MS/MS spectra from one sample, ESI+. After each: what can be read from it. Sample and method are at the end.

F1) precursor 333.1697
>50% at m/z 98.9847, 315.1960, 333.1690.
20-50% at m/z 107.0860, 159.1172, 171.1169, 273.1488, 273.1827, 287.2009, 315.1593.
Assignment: Ion formula C19H25O5+; adduct and structure open. A better scan would help confirm this. Confidence 0.98. Retention 9.3 min.
Peaks: m/z 333.1690 C19H25O5+ precursor | m/z 315.1593 C19H23O4+ | m/z 273.1488 C17H21O3+ | m/z 171.1169 C13H15+ | m/z 159.1172 C12H15+ | m/z 107.0860 C8H11+

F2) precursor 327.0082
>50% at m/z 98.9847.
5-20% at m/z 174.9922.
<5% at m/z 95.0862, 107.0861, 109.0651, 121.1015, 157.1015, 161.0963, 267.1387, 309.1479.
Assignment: Ion formula probably C9H19Cl3O4P+. A better scan would help confirm this. Retention 9.3 min.

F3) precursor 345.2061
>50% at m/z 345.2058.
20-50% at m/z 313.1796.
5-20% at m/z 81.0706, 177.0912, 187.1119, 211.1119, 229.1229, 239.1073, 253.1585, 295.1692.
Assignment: Ion formula C21H29O4+; adduct and structure open. Confidence 1.00. Retention 9.3 min.
Peaks: m/z 345.2058 C21H29O4+ precursor | m/z 253.1585 C18H21O+ | m/z 229.1229 C15H17O2+ | m/z 211.1119 C15H15O+ | m/z 187.1119 C13H15O+ | m/z 177.0912 C11H13O2+ | m/z 81.0706 C6H9+

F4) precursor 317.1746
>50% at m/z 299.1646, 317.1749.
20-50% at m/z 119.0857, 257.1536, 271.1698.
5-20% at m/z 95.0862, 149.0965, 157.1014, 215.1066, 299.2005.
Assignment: Ion C19H25O4+, likely [M+H]+ of C19H24O4; structure open. Confidence 0.74. Retention 9.4 min.
Peaks: m/z 317.1749 C19H25O4+ precursor | m/z 299.1646 C19H23O3+ | m/z 271.1698 C18H23O2+ | m/z 257.1536 C17H21O2+ | m/z 215.1066 C14H15O2+ | m/z 149.0965 C10H13O+ | m/z 119.0857 C9H11+ | m/z 95.0862 C7H11+

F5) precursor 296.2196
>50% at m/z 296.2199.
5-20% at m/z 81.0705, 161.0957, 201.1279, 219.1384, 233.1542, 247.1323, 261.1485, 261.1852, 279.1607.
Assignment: Ion formula C15H31NNaO3+; adduct and structure open. Another ion of the same compound would help confirm this. Retention 9.4 min.

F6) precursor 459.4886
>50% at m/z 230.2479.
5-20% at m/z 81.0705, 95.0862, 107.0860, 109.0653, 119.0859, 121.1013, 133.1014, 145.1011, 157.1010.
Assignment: Ion formula probably C28H63N2O2+. Confidence 0.78. Retention 9.4 min.
Peaks: m/z 230.2479 C14H32NO+ | m/z 121.1013 C9H13+ | m/z 107.0860 C8H11+ | m/z 95.0862 C7H11+ | m/z 81.0705 C6H9+

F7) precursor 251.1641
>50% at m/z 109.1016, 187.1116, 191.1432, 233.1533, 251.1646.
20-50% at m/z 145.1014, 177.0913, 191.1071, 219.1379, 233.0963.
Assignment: Ion C15H23O3+, likely [M+H]+ of C15H22O3; structure open. Confidence 0.84. Retention 9.4 min.
Peaks: m/z 251.1646 C15H23O3+ precursor | m/z 219.1379 C14H19O2+ | m/z 191.1432 C13H19O+ | m/z 191.1071 C12H15O2+ | m/z 187.1116 C13H15O+ | m/z 177.0913 C11H13O2+ | m/z 109.1016 C8H13+

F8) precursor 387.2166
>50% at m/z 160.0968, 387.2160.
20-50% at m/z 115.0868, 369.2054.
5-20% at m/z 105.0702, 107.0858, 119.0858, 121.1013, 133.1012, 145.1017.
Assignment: Ion formula C23H31O5+; adduct and structure open. Confidence 1.00. Retention 9.4 min.
Peaks: m/z 387.2160 C23H31O5+ precursor | m/z 121.1013 C9H13+ | m/z 119.0858 C9H11+ | m/z 107.0858 C8H11+ | m/z 105.0702 C8H9+

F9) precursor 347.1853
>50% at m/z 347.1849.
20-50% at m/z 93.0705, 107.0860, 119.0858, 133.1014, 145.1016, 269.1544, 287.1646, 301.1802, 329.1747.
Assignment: Ion formula C20H27O5+; adduct and structure open. Confidence 1.00. Retention 9.5 min.
Peaks: m/z 347.1849 C20H27O5+ precursor | m/z 301.1802 C19H25O3+ | m/z 287.1646 C18H23O3+ | m/z 269.1544 C18H21O2+ | m/z 119.0858 C9H11+ | m/z 107.0860 C8H11+ | m/z 93.0705 C7H9+

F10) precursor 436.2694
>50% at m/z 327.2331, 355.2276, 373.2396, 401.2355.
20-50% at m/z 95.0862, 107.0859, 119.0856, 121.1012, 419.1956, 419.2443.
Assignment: Ion C24H38NO6+, likely [M+NH4]+ of C24H34O6; structure open. Confidence 0.96. Retention 9.5 min.
Chance of each structure for C24H34O6 [M+NH4]+: CC(C)C1=CC23CCC4C(C)(C(=O)O)CCCC4(C)C2CC1C(C(=O)O)C3C(=O)O 15% | CC(C)C1=CC23CCC4C(C)(C(=O)O)CCCC4(C)C2CC1C(OC=O)C3C(=O)O 4% | something else 81%
Peaks: m/z 419.2443 C24H35O6+ | m/z 373.2396 C23H33O4+ | m/z 355.2276 C23H31O3+ | m/z 327.2331 C22H31O2+ | m/z 121.1012 C9H13+ | m/z 119.0856 C9H11+ | m/z 107.0859 C8H11+ | m/z 95.0862 C7H11+

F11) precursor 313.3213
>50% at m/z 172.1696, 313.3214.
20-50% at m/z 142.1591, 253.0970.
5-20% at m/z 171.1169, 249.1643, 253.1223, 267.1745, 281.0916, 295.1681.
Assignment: Ion C19H41N2O+, likely [M+H]+ of C19H40N2O; structure open. Confidence 0.73. Retention 9.5 min.
Peaks: m/z 313.3214 C19H41N2O+ precursor | m/z 172.1696 C10H22NO+ | m/z 142.1591 C9H20N+

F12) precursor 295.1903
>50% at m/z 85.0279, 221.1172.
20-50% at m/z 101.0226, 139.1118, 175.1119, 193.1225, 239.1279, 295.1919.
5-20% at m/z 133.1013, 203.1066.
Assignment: Ion C17H27O4+, likely [M+H]+ of C17H26O4; structure open. Confidence 0.86. Retention 9.6 min.
Peaks: m/z 295.1919 C17H27O4+ precursor | m/z 239.1279 C13H19O4+ | m/z 221.1172 C13H17O3+ | m/z 193.1225 C12H17O2+ | m/z 175.1119 C12H15O+ | m/z 139.1118 C9H15O+ | m/z 101.0226 C4H5O3+ | m/z 85.0279 C4H5O2+

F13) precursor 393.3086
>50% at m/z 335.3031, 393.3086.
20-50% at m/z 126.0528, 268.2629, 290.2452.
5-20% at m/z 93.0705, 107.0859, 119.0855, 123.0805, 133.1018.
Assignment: Ion formula probably C21H42N2NaO3+. Class: Carboxylic acids and derivatives. Confidence 0.71. Retention 9.6 min.
Peaks: m/z 393.3086 C21H42N2NaO3+ precursor | m/z 126.0528 C4H9NNaO2+ | m/z 123.0805 C8H11O+ | m/z 119.0855 C9H11+ | m/z 107.0859 C8H11+ | m/z 93.0705 C7H9+

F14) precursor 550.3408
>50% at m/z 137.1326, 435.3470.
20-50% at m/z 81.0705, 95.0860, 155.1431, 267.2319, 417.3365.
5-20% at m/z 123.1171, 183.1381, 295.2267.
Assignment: Ion C27H52NO8S+, likely [M+NH4]+ of C27H48O8S; structure open. Confidence 0.89. Retention 9.6 min.
Peaks: m/z 295.2267 C18H31O3+ | m/z 267.2319 C17H31O2+ | m/z 183.1381 C11H19O2+ | m/z 155.1431 C10H19O+ | m/z 137.1326 C10H17+ | m/z 123.1171 C9H15+ | m/z 95.0860 C7H11+ | m/z 81.0705 C6H9+

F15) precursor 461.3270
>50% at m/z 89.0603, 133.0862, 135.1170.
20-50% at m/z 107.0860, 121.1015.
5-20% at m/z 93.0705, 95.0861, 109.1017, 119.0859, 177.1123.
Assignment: Small ions: 135.1170 C10H15+, 121.1015 C9H13+, 119.0859 C9H11+, 109.1017 C8H13+, 107.0860 C8H11+, 95.0861 C7H11+, 93.0705 C7H9+, 89.0603 C4H9O2+. Formula: undetermined. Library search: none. Retention 9.7 min.

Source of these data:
Source given for the study: environmental samples
MS platform: Q Exactive
Preparation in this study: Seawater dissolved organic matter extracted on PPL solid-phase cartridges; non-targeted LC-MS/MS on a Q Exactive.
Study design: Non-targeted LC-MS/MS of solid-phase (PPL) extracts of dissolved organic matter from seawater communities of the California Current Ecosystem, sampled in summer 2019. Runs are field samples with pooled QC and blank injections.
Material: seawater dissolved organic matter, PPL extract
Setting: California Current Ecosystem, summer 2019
Extract: PPL solid-phase extraction
Project: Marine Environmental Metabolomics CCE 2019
